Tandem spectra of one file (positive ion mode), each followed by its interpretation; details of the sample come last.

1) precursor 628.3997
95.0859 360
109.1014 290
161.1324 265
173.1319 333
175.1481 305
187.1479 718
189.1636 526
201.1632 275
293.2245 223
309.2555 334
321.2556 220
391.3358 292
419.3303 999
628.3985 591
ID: By mass alone: 173.1319 C13H17+, 161.1324 C12H17+, 109.1014 C8H13+, 95.0859 C7H11+. Elutes at 6.4 min.

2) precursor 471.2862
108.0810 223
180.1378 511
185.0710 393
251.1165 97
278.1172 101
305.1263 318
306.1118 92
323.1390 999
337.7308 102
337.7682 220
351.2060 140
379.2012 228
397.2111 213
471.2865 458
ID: The ion is C30H40NaO3+. Another ion of the same compound would help confirm this. Much of the strong signal is not assigned to this ion. Elutes at 6.0 min.

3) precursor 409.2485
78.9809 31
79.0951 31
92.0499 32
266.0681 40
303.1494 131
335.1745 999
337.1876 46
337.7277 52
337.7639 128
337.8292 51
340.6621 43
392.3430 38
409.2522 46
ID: Formula candidates: C25H33N2O3+, score 0.08. Elutes at 6.4 min.

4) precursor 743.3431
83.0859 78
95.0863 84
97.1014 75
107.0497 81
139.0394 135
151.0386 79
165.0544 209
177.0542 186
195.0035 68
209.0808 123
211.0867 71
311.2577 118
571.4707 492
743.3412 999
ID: By mass alone: 97.1014 C7H13+, 83.0859 C6H11+. Elutes at 7.3 min.

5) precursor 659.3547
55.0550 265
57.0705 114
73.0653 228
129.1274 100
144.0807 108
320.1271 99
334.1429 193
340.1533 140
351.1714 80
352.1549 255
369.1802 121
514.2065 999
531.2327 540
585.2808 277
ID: By mass alone: 144.0807 C10H10N+, 129.1274 C8H17O+. Elutes at 6.1 min.

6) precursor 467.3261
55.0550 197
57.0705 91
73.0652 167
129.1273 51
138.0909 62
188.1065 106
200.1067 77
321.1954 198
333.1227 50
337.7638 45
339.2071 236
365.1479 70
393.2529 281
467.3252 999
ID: Best ion formula, uncertain: C29H43N2O3+. Elutes at 7.3 min.
Assigned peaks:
55.0550 C4H7+
57.0705 C4H9+
73.0652 C4H9O+
129.1273 C8H17O+
138.0909 C8H12NO+
188.1065 C12H14NO+
200.1067 C13H14NO+
321.1954 C21H25N2O+ (loss of C8H18O2)
339.2071 C21H27N2O2+ (loss of C8H16O)
393.2529 C25H33N2O2+ (loss of C4H10O)
467.3252 C29H43N2O3+ precursor

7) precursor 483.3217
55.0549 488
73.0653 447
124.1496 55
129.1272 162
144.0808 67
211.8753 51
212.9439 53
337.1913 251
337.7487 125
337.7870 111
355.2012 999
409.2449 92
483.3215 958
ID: By mass alone: 144.0808 C10H10N+, 129.1272 C8H17O+. Elutes at 7.0 min.

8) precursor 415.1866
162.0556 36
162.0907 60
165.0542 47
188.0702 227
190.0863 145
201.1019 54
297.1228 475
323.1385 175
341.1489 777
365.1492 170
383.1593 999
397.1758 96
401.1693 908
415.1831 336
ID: Ion C22H27N2O6+, likely [M+H]+ of C22H26N2O6; structure open. Elutes at 6.2 min.
Assigned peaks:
162.0907 C10H12NO+
165.0542 C9H9O3+
188.0702 C11H10NO2+
190.0863 C11H12NO2+
201.1019 C12H13N2O+
297.1228 C17H17N2O3+ (loss of C5H10O3)
323.1385 C19H19N2O3+ (loss of C3H8O3)
341.1489 C19H21N2O4+ (loss of C3H6O2)
365.1492 C21H21N2O4+ (loss of CH6O2)
383.1593 C21H23N2O5+ (loss of CH4O)
397.1758 C22H25N2O5+ (loss of H2O)
401.1693 C21H25N2O6+ (loss of CH2)
415.1831 C22H27N2O6+ precursor

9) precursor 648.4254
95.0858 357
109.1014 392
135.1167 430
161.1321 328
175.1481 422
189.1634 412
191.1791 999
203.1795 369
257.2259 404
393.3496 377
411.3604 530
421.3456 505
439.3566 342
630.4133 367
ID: By mass alone: 161.1321 C12H17+, 135.1167 C10H15+, 109.1014 C8H13+, 95.0858 C7H11+. Elutes at 6.5 min.

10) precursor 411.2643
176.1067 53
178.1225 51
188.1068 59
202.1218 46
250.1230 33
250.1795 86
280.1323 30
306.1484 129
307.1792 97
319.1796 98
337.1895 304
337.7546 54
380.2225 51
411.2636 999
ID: Mass differences fit CH5N to 380.2225. Elutes at 6.1 min.

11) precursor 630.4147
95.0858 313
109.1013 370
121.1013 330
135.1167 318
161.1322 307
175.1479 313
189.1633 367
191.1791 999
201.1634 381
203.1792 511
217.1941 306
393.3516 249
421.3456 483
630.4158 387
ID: Formula candidates: C40H56NO5+, score 0.68. Assuming C40H56NO5+: fragments: 421.3456 C30H45O+, 393.3516 C29H45+, 217.1941 C16H25+, 203.1792 C15H23+, 201.1634 C15H21+, 191.1791 C14H23+, 189.1633 C14H21+, 175.1479 C13H19+, 161.1322 C12H17+, 135.1167 C10H15+, 121.1013 C9H13+, 109.1013 C8H13+, 95.0858 C7H11+. Elutes at 6.5 min.

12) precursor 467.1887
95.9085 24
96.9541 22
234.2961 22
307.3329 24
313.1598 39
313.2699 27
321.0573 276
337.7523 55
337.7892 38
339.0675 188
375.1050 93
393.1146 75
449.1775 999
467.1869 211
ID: Formula candidates: C21H32NaO10+, score 0.51. If right, neutral C21H32O10, [M+Na]+. Assuming C21H32NaO10+: assigned ions: 449.1775 C21H30NaO9+, 393.1146 C17H22NaO9+, 339.0675 C13H16NaO9+, 321.0573 C13H14NaO8+. Mass differences fit H2O to 449.1775. Elutes at 6.5 min.

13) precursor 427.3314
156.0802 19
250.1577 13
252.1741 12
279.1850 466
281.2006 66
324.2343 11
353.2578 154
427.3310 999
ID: Formula candidates: C27H43N2O2+, score 0.36. Elutes at 7.3 min.

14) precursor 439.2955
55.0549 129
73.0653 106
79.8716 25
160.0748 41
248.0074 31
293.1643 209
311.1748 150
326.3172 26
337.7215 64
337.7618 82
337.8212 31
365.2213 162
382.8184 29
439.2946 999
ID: Formula candidates: C27H39N2O3+, score 0.10. Elutes at 6.5 min.

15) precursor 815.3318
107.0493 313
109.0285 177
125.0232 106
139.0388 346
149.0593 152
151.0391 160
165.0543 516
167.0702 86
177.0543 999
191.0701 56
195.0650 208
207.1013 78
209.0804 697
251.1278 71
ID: Ion C38H55O19+, likely [M+H]+ of C38H54O19; structure open. Elutes at 7.3 min.
Assigned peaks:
107.0493 C7H7O+
109.0285 C6H5O2+
125.0232 C6H5O3+
139.0388 C7H7O3+
149.0593 C9H9O2+
151.0391 C8H7O3+
165.0543 C9H9O3+
167.0702 C9H11O3+
177.0543 C10H9O3+
191.0701 C11H11O3+
195.0650 C10H11O4+
207.1013 C12H15O3+
209.0804 C11H13O4+
251.1278 C14H19O4+

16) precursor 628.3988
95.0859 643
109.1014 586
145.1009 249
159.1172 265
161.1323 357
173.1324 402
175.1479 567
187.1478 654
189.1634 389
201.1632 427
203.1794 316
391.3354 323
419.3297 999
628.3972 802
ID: Formula candidates: C40H54NO5+, score 0.72. Assuming C40H54NO5+: fragments: 419.3297 C30H43O+, 391.3354 C29H43+, 203.1794 C15H23+, 201.1632 C15H21+, 189.1634 C14H21+, 187.1478 C14H19+, 175.1479 C13H19+, 173.1324 C13H17+, 161.1323 C12H17+, 159.1172 C12H15+, 145.1009 C11H13+, 109.1014 C8H13+, 95.0859 C7H11+. Elutes at 5.9 min.

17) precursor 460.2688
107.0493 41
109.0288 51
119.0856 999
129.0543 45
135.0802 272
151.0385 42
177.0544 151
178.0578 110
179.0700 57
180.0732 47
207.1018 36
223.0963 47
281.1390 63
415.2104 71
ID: Best ion formula, uncertain: C26H38NO6+. Elutes at 7.5 min.
Assigned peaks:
107.0493 C7H7O+
109.0288 C6H5O2+
119.0856 C9H11+
129.0543 C6H9O3+
135.0802 C9H11O+
151.0385 C8H7O3+
177.0544 C10H9O3+
179.0700 C10H11O3+
223.0963 C12H15O4+
415.2104 C24H31O6+ (loss of C2H7N)

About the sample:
Species: Hedera canariensis
Instrument: Orbitrap Fusion
Study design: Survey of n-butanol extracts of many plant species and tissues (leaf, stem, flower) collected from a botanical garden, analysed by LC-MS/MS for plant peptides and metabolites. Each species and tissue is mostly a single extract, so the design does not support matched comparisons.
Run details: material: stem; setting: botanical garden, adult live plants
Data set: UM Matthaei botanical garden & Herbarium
Keywords: Plant peptides
